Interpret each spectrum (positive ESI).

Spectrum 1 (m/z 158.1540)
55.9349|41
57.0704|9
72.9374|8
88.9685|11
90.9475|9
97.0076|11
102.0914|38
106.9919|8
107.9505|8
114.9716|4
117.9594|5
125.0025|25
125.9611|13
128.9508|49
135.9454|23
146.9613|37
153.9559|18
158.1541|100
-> Ion C9H20NO+, likely [M+H]+ of C9H19NO; structure open. Much of the strong signal is not assigned to this ion. tR 247 s.

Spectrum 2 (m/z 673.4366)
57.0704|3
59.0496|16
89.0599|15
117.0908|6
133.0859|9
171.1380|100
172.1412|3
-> [M+H]+ of C32H64O14; best candidate, uncertain: CCCCCCCC(=O)OCCOCCOCCOCCOCCOCCOCCOCCOCCOCCOCCOCCO. Class: Fatty Acyls. Estimated probability 0.67. tR 286 s.
Assigned peaks: m/z 59.0496 C3H7O+ | m/z 89.0599 C4H9O2+ | m/z 117.0908 C6H13O2+ | m/z 133.0859 C6H13O3+ | m/z 171.1380 C10H19O2+
Chance of each structure for C32H64O14 [M+H]+: CCCCCCCC(=O)OCCOCCOCCOCCOCCOCCOCCOCCOCCOCCOCCOCCO, p=67% | CCCCC(CC)C(=O)OCCOCCOCCOCCOCCOCCOCCOCCOCCOCCOCCOCCO, p=8% | none of these, p=25%

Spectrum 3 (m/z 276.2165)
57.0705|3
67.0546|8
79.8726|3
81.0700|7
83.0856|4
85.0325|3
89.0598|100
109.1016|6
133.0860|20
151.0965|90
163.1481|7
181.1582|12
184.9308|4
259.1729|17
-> Tentative composition C14H30NO4+. Estimated probability 0.83. tR 252 s.
Assigned peaks: m/z 67.0546 C5H7+ | m/z 81.0700 C6H9+ | m/z 83.0856 C6H11+ | m/z 109.1016 C8H13+ | m/z 151.0965 C6H15O4+ | m/z 163.1481 C12H19+ | m/z 181.1582 C12H21O+
Chance of each structure for C14H26O4 [M+NH4]+: 2-[2-(2-octa-2,7-dienoxyethoxy)ethoxy]ethanol, C=CCCCC=CCOCCOCCOCCO, p=17% | none of these, p=83%

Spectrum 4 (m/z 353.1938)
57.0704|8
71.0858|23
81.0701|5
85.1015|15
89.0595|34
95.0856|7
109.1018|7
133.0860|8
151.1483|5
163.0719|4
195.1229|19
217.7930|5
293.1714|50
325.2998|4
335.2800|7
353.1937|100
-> Ion C17H30NaO6+, likely [M+Na]+ of C17H30O6; structure open. Estimated probability 0.80. tR 308 s.
Assigned peaks: m/z 57.0704 C4H9+ | m/z 71.0858 C5H11+ | m/z 81.0701 C6H9+ | m/z 85.1015 C6H13+ | m/z 89.0595 C4H9O2+ | m/z 95.0856 C7H11+ | m/z 109.1018 C8H13+ | m/z 133.0860 C6H13O3+ | m/z 151.1483 C11H19+ | m/z 195.1229 C8H19O5+ | m/z 353.1937 C17H30NaO6+ precursor

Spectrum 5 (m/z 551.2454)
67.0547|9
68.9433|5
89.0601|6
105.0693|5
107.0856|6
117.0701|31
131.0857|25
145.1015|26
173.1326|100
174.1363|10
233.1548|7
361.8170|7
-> Fragments with one fitting formula: 173.1326 C13H17+, 145.1015 C11H13+, 131.0857 C10H11+, 117.0701 C9H9+, 107.0856 C8H11+, 89.0601 C4H9O2+, 67.0547 C5H7+. No confident formula. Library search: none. tR 293 s.

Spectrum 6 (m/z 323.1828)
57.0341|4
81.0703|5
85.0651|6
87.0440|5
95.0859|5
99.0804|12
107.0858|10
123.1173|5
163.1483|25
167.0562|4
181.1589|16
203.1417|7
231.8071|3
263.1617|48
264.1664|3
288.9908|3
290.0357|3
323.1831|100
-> Ion C16H28NaO5+, likely [M+Na]+ of C16H28O5; structure open. Estimated probability 0.75. tR 294 s.
Assigned peaks: m/z 57.0341 C3H5O+ | m/z 81.0703 C6H9+ | m/z 85.0651 C5H9O+ | m/z 87.0440 C4H7O2+ | m/z 95.0859 C7H11+ | m/z 99.0804 C6H11O+ | m/z 107.0858 C8H11+ | m/z 123.1173 C9H15+ | m/z 163.1483 C12H19+ | m/z 181.1589 C12H21O+ | m/z 203.1417 C12H20NaO+ | m/z 263.1617 C14H24NaO3+ | m/z 323.1831 C16H28NaO5+ precursor

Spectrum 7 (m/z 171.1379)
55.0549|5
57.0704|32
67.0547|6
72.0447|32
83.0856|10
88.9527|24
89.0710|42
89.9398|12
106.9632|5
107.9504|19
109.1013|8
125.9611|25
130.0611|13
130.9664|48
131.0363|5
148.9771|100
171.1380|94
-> Tentative composition C10H19O2+. The call may need more than this one scan. Much of the strong signal is not assigned to this ion. tR 271 s.

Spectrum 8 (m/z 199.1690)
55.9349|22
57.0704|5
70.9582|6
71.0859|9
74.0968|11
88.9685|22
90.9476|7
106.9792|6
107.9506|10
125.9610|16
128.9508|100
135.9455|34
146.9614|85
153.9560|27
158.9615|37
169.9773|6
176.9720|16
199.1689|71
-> Tentative composition C12H23O2+. May be an in-source fragment. Much of the strong signal is not assigned to this ion. tR 311 s.

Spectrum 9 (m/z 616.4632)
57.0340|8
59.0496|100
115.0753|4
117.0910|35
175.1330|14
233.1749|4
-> Likely PPG (10), CC(O)COC(C)COC(C)COC(C)COC(C)COC(C)COC(C)COC(C)COC(C)COC(C)CO (C30H62O11, [M+NH4]+). Class: Organooxygen compounds. Estimated probability 0.81. tR 271 s.
Assigned peaks: m/z 57.0340 C3H5O+ | m/z 59.0496 C3H7O+ | m/z 115.0753 C6H11O2+ | m/z 117.0910 C6H13O2+ | m/z 175.1330 C9H19O3+
Chance of each structure for C30H62O11 [M+NH4]+: PPG (10), CC(O)COC(C)COC(C)COC(C)COC(C)COC(C)COC(C)COC(C)COC(C)COC(C)CO, p=81% | CC(O)COC(C)COC(C)COC(C)COC(C)COCC(C)OCC(C)OCC(C)OCC(C)OCC(C)O, p=6% | none of these, p=13%

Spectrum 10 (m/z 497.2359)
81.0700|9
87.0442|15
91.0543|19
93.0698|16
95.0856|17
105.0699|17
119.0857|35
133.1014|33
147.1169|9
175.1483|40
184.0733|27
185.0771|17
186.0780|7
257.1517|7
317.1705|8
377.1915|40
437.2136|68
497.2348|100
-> Fragments with one fitting formula: 147.1169 C11H15+, 133.1014 C10H13+, 119.0857 C9H11+, 105.0699 C8H9+, 95.0856 C7H11+, 93.0698 C7H9+, 91.0543 C7H7+, 87.0442 C4H7O2+, 81.0700 C6H9+. No confident formula. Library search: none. tR 304 s.

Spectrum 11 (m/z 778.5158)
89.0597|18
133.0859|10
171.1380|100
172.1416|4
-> Likely CCCCCCCC(=O)OCCOCCOCCOCCOCCOCCOCCOCCOCCOCCOCCOCCOCCOCCO (C36H72O16, [M+NH4]+). Class: Fatty Acyls. Estimated probability 0.72. tR 287 s.
Assigned peaks: m/z 89.0597 C4H9O2+ from *CCOCCO | m/z 133.0859 C6H13O3+ from *CCOCCOCCO | m/z 171.1380 C10H19O2+ from *CCOC(=O)CCCCCCC
Chance of each structure for C36H72O16 [M+NH4]+: CCCCCCCC(=O)OCCOCCOCCOCCOCCOCCOCCOCCOCCOCCOCCOCCOCCOCCO, p=72% | CCCCC(CC)C(=O)OCCOCCOCCOCCOCCOCCOCCOCCOCCOCCOCCOCCOCCOCCO, p=4% | none of these, p=24%

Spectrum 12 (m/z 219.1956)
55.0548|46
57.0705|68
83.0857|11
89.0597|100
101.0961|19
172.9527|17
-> [M+H]+ of C12H26O3; best candidate, uncertain: 1-[2-(2-butoxyethoxy)ethoxy]butane, CCCCOCCOCCOCCCC. Estimated probability 0.70. tR 292 s.
Assigned peaks: m/z 55.0548 C4H7+ | m/z 57.0705 C4H9+ | m/z 83.0857 C6H11+ | m/z 101.0961 C6H13O+
Chance of each structure for C12H26O3 [M+H]+: 1-[2-(2-butoxyethoxy)ethoxy]butane, CCCCOCCOCCOCCCC, p=70% | none of these, p=30%

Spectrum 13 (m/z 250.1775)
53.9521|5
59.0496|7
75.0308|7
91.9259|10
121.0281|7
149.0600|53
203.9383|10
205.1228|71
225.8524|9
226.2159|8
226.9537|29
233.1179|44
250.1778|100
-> The ion is C13H25NNaO2+. This ion alone may not settle the call. Much of the strong signal is not assigned to this ion. tR 250 s.

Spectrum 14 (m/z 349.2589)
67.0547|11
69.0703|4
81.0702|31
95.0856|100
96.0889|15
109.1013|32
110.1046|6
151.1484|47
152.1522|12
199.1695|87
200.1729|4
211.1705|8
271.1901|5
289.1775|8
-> [M+H]+ of C18H36O6; best candidate, uncertain: 2-[2-[2-(2-hydroxyethoxy)ethoxy]ethoxy]ethyl decanoate, CCCCCCCCCC(=O)OCCOCCOCCOCCO. Class: Fatty Acyls. Estimated probability 0.69. tR 311 s.
Assigned peaks: m/z 67.0547 C5H7+ | m/z 69.0703 C5H9+ | m/z 81.0702 C6H9+ | m/z 95.0856 C7H11+ | m/z 109.1013 C8H13+ | m/z 151.1484 C11H19+ | m/z 199.1695 C12H23O2+ | m/z 271.1901 C15H27O4+
Chance of each structure for C18H36O6 [M+H]+: 2-[2-[2-(2-hydroxyethoxy)ethoxy]ethoxy]ethyl decanoate, CCCCCCCCCC(=O)OCCOCCOCCOCCO, p=69% | none of these, p=31%

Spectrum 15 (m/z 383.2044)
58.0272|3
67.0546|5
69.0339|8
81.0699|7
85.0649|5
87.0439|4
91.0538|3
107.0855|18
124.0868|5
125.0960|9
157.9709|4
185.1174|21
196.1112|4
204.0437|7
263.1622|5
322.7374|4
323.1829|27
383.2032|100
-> Ion C18H32NaO7+, likely [M+Na]+ of C18H32O7; structure open. Estimated probability 0.90. tR 302 s.
Assigned peaks: m/z 67.0546 C5H7+ | m/z 69.0339 C4H5O+ | m/z 81.0699 C6H9+ | m/z 85.0649 C5H9O+ | m/z 87.0439 C4H7O2+ | m/z 91.0538 C7H7+ | m/z 107.0855 C8H11+ | m/z 125.0960 C8H13O+ | m/z 185.1174 C10H17O3+ | m/z 263.1622 C14H24NaO3+ | m/z 323.1829 C16H28NaO5+ | m/z 383.2032 C18H32NaO7+ precursor

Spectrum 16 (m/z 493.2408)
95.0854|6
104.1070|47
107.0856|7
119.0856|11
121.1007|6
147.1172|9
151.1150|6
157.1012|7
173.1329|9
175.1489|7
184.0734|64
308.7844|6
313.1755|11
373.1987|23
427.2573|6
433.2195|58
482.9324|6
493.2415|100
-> Precursor loses C2H4O2 to 433.2195. Fragments with one fitting formula: 173.1329 C13H17+, 157.1012 C12H13+, 147.1172 C11H15+, 121.1007 C9H13+, 119.0856 C9H11+, 107.0856 C8H11+, 104.1070 C5H14NO+, 95.0854 C7H11+. No confident formula. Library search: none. tR 299 s.

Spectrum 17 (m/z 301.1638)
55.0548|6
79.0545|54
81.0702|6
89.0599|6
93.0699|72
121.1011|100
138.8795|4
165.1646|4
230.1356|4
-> Ion C15H25O6+, likely [M+H]+ of C15H24O6; structure open. Estimated probability 0.89. tR 267 s.
Assigned peaks: m/z 55.0548 C4H7+ | m/z 79.0545 C6H7+ | m/z 81.0702 C6H9+ | m/z 89.0599 C4H9O2+ | m/z 93.0699 C7H9+ | m/z 121.1011 C9H13+

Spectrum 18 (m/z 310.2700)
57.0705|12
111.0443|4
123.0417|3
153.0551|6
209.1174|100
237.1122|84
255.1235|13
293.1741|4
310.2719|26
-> Fragments with one fitting formula: 57.0705 C4H9+. No confident formula. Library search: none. tR 277 s.

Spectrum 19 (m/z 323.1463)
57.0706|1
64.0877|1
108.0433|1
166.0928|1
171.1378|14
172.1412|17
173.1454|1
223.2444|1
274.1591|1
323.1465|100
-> Tentative composition C15H24NaO6+. This ion alone may not settle the call. tR 273 s.

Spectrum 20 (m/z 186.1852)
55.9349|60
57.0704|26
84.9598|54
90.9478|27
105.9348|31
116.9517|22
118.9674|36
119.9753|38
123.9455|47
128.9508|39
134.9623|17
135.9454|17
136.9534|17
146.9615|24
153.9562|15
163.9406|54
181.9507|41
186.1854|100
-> Tentative composition C11H24NO+. The call may need more than this one scan. Much of the strong signal is not assigned to this ion. tR 302 s.

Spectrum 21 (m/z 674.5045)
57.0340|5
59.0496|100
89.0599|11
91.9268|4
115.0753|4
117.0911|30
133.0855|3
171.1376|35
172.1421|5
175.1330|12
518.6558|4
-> Likely PPG (11), CC(O)COC(C)COC(C)COC(C)COC(C)COC(C)COC(C)COC(C)COC(C)COC(C)COC(C)CO (C33H68O12, [M+NH4]+). Class: Organooxygen compounds. Estimated probability 0.85. tR 287 s.
Assigned peaks: m/z 57.0340 C3H5O+ | m/z 59.0496 C3H7O+ | m/z 89.0599 C4H9O2+ from *COC(C)CO | m/z 117.0911 C6H13O2+ | m/z 171.1376 C10H19O2+ | m/z 175.1330 C9H19O3+
Chance of each structure for C33H68O12 [M+NH4]+: PPG (11), CC(O)COC(C)COC(C)COC(C)COC(C)COC(C)COC(C)COC(C)COC(C)COC(C)COC(C)CO, p=85% | none of these, p=15%

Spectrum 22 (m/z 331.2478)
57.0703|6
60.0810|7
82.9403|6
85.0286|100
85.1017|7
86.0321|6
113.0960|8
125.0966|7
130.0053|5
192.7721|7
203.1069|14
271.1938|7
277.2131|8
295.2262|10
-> Ion C18H35O5+, likely [M+H]+ of C18H34O5; structure open. Estimated probability 0.82. tR 255 s.
Assigned peaks: m/z 57.0703 C4H9+ | m/z 85.0286 C4H5O2+ | m/z 85.1017 C6H13+ | m/z 113.0960 C7H13O+ | m/z 125.0966 C8H13O+ | m/z 295.2262 C18H31O3+

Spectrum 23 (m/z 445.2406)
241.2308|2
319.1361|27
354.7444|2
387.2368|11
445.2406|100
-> Tentative composition C20H38NaO9+. Estimated probability 0.65. tR 283 s.
Assigned peaks: m/z 319.1361 C12H24NaO8+ | m/z 445.2406 C20H38NaO9+ precursor

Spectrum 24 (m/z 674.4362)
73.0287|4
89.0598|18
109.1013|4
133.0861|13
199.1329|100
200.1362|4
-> Formula candidates: C33H66NNaO9P+ (score 0.83, explains 76%). The first would be C33H66NO9P as [M+Na]+. If C33H66NNaO9P+: fragment formulas: 199.1329 C11H19O3+, 109.1013 C8H13+. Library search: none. tR 246 s.

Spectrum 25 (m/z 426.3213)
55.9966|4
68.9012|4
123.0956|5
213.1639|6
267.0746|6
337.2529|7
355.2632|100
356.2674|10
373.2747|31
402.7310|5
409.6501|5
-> [M+NH4]+ of C24H40O5; best candidate, uncertain: cholic acid, CC(CCC(=O)O)C1CCC2C3C(O)CC4CC(O)CCC4(C)C3CC(O)C12C. Class: Steroids and steroid derivatives. Estimated probability 0.62. tR 266 s.
Assigned peaks: m/z 213.1639 C16H21+ | m/z 337.2529 C24H33O+ | m/z 355.2632 C24H35O2+ | m/z 373.2747 C24H37O3+
Chance of each structure for C24H40O5 [M+NH4]+: cholic acid, CC(CCC(=O)O)C1CCC2C3C(O)CC4CC(O)CCC4(C)C3CC(O)C12C, p=62% | avicholic acid, CC(CCC(=O)O)C1C(O)CC2C3C(O)CC4CC(O)CCC4(C)C3CCC21C, p=4% | none of these, p=34%

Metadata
Organism or sample type: Homo sapiens
Acquired on: Q Exactive
Study design: Evaluation dataset for a computational Kendrick mass filter that removes oligomer (polymer) ions from mass spectra. Runs include plasma reference material, plasma spiked with polyethylene glycol or swab extract, and the polymer and swab extract alone.
Preparation in this study: DDA LC-MS/MS on Q Exactive; plasma (NIST SRM 1950) alone or spiked with PEG or swab extract.
Sample: material: plasma (NIST SRM 1950); treatment: spiked with swab extract; method: DDA, Q Exactive
Title: KendrickMassFilter EvaluationDataset PUBLIC
